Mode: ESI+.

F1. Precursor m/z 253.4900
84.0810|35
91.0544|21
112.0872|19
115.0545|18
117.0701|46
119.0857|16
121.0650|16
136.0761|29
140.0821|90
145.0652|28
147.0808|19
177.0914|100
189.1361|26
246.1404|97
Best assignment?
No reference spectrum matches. Formula: undetermined. RT = 219 s

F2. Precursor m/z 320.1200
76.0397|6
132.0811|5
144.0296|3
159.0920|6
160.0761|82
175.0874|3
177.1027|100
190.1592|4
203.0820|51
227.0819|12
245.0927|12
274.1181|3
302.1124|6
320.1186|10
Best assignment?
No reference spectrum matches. Tentative formulas, best first: C16H16F2N3O2+ 0.09. By mass alone: 76.0397 C2H6NO2+. RT = 221 s

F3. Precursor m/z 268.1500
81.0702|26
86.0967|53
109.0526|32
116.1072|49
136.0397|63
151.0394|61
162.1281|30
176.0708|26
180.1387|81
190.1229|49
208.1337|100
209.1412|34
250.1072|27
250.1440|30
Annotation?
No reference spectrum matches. Formula: undetermined. By mass alone: 162.1281 C11H16N+, 116.1072 C6H14NO+, 86.0967 C5H12N+, 81.0702 C6H9+. Often a marker: 86.0967 (leucine or isoleucine immonium); isomers are possible. RT = 222 s

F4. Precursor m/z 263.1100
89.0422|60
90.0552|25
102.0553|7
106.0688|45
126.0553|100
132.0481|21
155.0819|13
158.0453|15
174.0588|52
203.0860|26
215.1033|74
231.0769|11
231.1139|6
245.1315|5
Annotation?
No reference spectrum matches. Formula: undetermined. By mass alone: 155.0819 C7H11N2O2+, 126.0553 C6H8NO2+, 102.0553 C4H8NO2+, 90.0552 C3H8NO2+. RT = 227 s

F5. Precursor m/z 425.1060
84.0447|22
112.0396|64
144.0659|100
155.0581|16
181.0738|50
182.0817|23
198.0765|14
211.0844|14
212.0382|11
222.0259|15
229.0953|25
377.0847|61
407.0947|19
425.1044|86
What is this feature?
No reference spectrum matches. Tentative formulas, best first: C15H25N2O8S2+ 0.38. Losses from the precursor: H2O to 407.0947, C8H13NO5 to 222.0259. By mass alone: 144.0659 C6H10NO3+, 112.0396 C5H6NO2+, 84.0447 C4H6NO+. Often a marker: 84.0447 (glutamate or glutamine fragment); isomers are possible. RT = 231 s

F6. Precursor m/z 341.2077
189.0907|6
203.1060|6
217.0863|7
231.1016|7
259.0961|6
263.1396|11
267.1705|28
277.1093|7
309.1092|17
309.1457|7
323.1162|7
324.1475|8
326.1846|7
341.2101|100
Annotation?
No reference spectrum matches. Formula: undetermined. RT = 247 s

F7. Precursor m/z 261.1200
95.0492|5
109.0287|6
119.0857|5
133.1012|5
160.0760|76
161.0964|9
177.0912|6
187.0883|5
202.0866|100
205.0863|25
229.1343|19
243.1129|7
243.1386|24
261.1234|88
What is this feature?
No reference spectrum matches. Formula: undetermined. By mass alone: 133.1012 C10H13+, 109.0287 C6H5O2+, 95.0492 C6H7O+. RT = 251 s

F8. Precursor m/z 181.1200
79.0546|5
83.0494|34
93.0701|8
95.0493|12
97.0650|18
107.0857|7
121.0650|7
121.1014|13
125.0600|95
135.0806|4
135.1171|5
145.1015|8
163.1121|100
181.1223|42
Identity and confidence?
Likely formula C11H16O2 ([M+H]+, ion C11H17O2+). Confidence 0.78. RT = 251 s.
Candidates for C11H16O2 [M+H]+, with the chance of each: Dihydroactinidiolide, CC1(C)CCCC2(C)OC(=O)C=C12 0.21; 5,5-dimethyl-4-prop-2-enylcyclohexane-1,3-dione, C=CCC1C(=O)CC(=O)CC1(C)C 0.06; 2,2-dimethyl-5,6,7,8-tetrahydro-3H-chromen-4-one, CC1(C)CC(=O)C2=C(CCCC2)O1 0.06; other 0.67
Annotated peaks: 79.0546: C6H7+; 83.0494: C5H7O+; 93.0701: C7H9+; 95.0493: C6H7O+; 97.0650: C6H9O+; 107.0857: C8H11+; 121.0650: C8H9O+; 121.1014: C9H13+; 125.0600: C7H9O2+; 135.0806: C9H11O+; 135.1171: C10H15+; 145.1015: C11H13+; 163.1121: C11H15O+; 181.1223: precursor

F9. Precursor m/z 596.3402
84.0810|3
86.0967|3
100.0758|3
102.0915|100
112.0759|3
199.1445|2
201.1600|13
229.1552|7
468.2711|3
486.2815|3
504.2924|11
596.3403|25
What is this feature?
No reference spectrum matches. Tentative formulas, best first: C26H50N3O12+ 0.10. By mass alone: 102.0915 C5H12NO+. RT = 268 s

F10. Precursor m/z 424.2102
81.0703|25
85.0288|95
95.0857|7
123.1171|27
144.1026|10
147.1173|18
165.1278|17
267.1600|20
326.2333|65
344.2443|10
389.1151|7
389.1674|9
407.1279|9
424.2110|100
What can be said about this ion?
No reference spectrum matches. Tentative formulas, best first: C18H35NO8P+ 0.16. Losses from the precursor: HPO3 to 344.2443, H3PO4 to 326.2333. By mass alone: 165.1278 C11H17O+, 147.1173 C11H15+, 144.1026 C7H14NO2+, 123.1171 C9H15+, 95.0857 C7H11+, 85.0288 C4H5O2+, 81.0703 C6H9+. RT = 279 s

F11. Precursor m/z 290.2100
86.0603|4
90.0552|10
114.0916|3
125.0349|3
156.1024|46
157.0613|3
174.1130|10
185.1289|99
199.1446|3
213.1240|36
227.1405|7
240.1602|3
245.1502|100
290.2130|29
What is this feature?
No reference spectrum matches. Formula: undetermined. By mass alone: 156.1024 C8H14NO2+, 90.0552 C3H8NO2+. RT = 309 s

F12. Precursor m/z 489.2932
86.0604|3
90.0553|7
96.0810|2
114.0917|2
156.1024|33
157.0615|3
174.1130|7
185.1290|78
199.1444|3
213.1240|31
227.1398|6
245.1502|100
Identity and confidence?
Possibly a dimer of the ion at 245.1502. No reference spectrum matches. Tentative formulas, best first: C22H41N4O8+ 0.33. By mass alone: 174.1130 C8H16NO3+, 156.1024 C8H14NO2+, 90.0553 C3H8NO2+. RT = 311 s

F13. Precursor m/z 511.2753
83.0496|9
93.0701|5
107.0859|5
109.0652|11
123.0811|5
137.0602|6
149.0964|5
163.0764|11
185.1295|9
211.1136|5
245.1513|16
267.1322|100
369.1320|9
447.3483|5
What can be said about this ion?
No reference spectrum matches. Formula: undetermined. By mass alone: 137.0602 C8H9O2+, 123.0811 C8H11O+, 109.0652 C7H9O+, 93.0701 C7H9+, 83.0496 C5H7O+. RT = 311 s

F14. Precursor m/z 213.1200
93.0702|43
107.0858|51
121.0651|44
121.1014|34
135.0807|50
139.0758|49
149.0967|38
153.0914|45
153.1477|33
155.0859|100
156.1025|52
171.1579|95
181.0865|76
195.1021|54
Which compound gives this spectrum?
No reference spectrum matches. Formula: undetermined. RT = 311 s

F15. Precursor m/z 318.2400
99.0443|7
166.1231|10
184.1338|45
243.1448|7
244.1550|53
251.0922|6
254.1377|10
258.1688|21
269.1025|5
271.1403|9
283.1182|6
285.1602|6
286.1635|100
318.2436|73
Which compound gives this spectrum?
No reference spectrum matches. Formula: undetermined. By mass alone: 166.1231 C10H16NO+, 99.0443 C5H7O2+. RT = 312 s

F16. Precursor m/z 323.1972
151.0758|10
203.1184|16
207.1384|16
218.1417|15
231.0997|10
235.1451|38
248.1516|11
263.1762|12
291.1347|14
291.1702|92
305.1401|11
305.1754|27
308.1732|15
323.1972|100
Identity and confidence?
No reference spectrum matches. Tentative formulas, best first: C17H27N2O4+ 0.32. Losses from the precursor: CH4O to 291.1702, C2H4O2 to 263.1762. By mass alone: 151.0758 C9H11O2+. RT = 313 s

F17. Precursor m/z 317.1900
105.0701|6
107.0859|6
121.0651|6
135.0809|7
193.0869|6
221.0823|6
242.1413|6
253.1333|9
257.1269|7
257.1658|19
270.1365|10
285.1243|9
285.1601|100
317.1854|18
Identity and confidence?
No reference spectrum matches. Formula: undetermined. By mass alone: 135.0809 C9H11O+, 121.0651 C8H9O+, 107.0859 C8H11+, 105.0701 C8H9+. RT = 314 s

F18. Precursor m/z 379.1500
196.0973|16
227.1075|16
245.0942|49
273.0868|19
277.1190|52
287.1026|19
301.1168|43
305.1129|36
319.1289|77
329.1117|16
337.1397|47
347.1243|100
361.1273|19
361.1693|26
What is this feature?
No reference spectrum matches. Tentative formulas, best first: C18H23N2O7+ 0.15. Losses from the precursor: CH4O to 347.1243, C2H2O to 337.1397, C2H4O2 to 319.1289. RT = 316 s

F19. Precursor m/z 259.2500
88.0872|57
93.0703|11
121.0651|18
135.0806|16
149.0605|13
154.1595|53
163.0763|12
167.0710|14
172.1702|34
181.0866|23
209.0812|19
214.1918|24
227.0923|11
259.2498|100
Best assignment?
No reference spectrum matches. Formula: undetermined. Losses from the precursor: C2H7N to 214.1918. By mass alone: 172.1702 C10H22NO+, 154.1595 C10H20N+, 88.0872 C3H10N3+. RT = 317 s

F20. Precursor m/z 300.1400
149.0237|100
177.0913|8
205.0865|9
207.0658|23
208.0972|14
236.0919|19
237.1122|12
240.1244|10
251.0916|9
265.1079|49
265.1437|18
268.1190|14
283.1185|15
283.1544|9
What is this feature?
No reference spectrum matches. Formula: undetermined. RT = 327 s

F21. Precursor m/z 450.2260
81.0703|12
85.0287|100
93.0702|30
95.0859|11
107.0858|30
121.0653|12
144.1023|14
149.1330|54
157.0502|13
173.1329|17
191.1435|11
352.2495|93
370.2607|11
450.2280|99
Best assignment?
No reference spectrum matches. Tentative formulas, best first: C20H37NO8P+ 0.26. Losses from the precursor: HPO3 to 370.2607, H3PO4 to 352.2495. By mass alone: 173.1329 C13H17+, 157.0502 C7H9O4+, 149.1330 C11H17+, 144.1023 C7H14NO2+, 121.0653 C8H9O+, 107.0858 C8H11+, 95.0859 C7H11+, 93.0702 C7H9+, 85.0287 C4H5O2+, 81.0703 C6H9+. RT = 328 s

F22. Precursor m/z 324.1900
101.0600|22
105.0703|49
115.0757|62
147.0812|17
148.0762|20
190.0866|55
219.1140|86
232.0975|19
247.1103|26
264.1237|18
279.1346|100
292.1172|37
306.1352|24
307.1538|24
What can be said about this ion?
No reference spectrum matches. Formula: undetermined. By mass alone: 115.0757 C6H11O2+, 105.0703 C8H9+, 101.0600 C5H9O2+. RT = 332 s

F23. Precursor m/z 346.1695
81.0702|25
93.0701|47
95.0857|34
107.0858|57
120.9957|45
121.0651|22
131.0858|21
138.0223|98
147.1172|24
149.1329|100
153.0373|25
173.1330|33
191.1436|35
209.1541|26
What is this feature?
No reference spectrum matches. Tentative formulas, best first: C16H28NO5S+ 0.75. Top candidate: [M+H]+ of C16H27NO5S. Assuming C16H28NO5S+: peaks explained: 209.1541 C13H21O2+, 191.1436 C13H19O+, 173.1330 C13H17+, 153.0373 C8H9OS+, 149.1329 C11H17+, 147.1172 C11H15+, 138.0223 C3H8NO3S+, 131.0858 C10H11+, 121.0651 C8H9O+, 120.9957 C3H5O3S+, 107.0858 C8H11+, 95.0857 C7H11+, 93.0701 C7H9+, 81.0702 C6H9+. RT = 333 s

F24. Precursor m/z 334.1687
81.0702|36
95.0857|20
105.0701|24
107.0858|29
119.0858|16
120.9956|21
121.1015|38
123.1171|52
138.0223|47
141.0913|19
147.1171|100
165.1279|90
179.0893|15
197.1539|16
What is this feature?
Likely formula C15H27NO5S ([M+H]+, ion C15H28NO5S+). Confidence 0.73. RT = 339 s.
Annotated peaks: 81.0702: C6H9+; 95.0857: C7H11+; 105.0701: C8H9+; 107.0858: C8H11+; 119.0858: C9H11+; 120.9956: C3H5O3S+; 121.1015: C9H13+; 123.1171: C9H15+; 138.0223: C3H8NO3S+; 141.0913: C8H13O2+; 147.1171: C11H15+; 165.1279: C11H17O+; 179.0893: C11H15S+; 197.1539: C12H21O2+

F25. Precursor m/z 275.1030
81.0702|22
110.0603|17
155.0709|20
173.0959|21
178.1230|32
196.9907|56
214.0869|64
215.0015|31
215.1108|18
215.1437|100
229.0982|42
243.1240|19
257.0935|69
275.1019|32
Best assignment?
Ion formula probably C14H15N2O4+. This spectrum alone may not be enough to confirm it. Confidence 0.54. RT = 344 s.
Annotated peaks: 81.0702: C6H9+; 110.0603: C6H8NO+; 155.0709: C8H11O3+; 173.0959: C12H13O+; 214.0869: C13H12NO2+; 229.0982: C13H13N2O2+; 257.0935: C14H13N2O3+; 275.1019: precursor

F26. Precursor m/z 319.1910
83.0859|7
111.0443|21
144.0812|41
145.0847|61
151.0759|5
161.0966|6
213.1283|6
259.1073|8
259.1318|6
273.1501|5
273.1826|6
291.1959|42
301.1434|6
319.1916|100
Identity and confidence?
Ion formula probably C19H27O4+. RT = 349 s

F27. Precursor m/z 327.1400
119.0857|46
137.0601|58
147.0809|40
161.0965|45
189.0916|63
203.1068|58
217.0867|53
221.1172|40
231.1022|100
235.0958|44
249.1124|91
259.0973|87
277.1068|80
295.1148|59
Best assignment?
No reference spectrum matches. Formula: undetermined. Losses from the precursor: CH4O to 295.1148. By mass alone: 137.0601 C8H9O2+, 119.0857 C9H11+. RT = 351 s

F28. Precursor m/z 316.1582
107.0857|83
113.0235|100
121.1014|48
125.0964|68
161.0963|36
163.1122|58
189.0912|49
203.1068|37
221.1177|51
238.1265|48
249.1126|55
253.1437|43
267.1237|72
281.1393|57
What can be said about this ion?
Ion formula probably C15H26NO4S+. Confidence 0.78. RT = 372 s.
Annotated peaks: 107.0857: C8H11+; 113.0235: C5H5O3+; 121.1014: C9H13+; 125.0964: C8H13O+; 161.0963: C11H13O+; 163.1122: C11H15O+; 189.0912: C12H13O2+; 203.1068: C13H15O2+; 221.1177: C13H17O3+; 238.1265: C13H20NOS+; 253.1437: C14H21O4+

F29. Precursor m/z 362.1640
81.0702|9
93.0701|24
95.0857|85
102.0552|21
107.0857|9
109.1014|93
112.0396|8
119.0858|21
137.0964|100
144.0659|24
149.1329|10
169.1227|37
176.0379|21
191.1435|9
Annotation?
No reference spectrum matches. Tentative formulas, best first: C16H28NO6S+ 0.74. Assuming C16H28NO6S+: peaks explained: 191.1435 C13H19O+, 176.0379 C6H10NO3S+, 169.1227 C10H17O2+, 149.1329 C11H17+, 144.0659 C6H10NO3+, 137.0964 C9H13O+, 119.0858 C9H11+, 112.0396 C5H6NO2+, 109.1014 C8H13+, 107.0857 C8H11+, 102.0552 C4H8NO2+, 95.0857 C7H11+, 93.0701 C7H9+, 81.0702 C6H9+. RT = 378 s

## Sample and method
Source given for the study: environmental samples
Instrument: Q Exactive
Setting: coral reef, Moorea
Extract: solid-phase extraction (PPL)
Material: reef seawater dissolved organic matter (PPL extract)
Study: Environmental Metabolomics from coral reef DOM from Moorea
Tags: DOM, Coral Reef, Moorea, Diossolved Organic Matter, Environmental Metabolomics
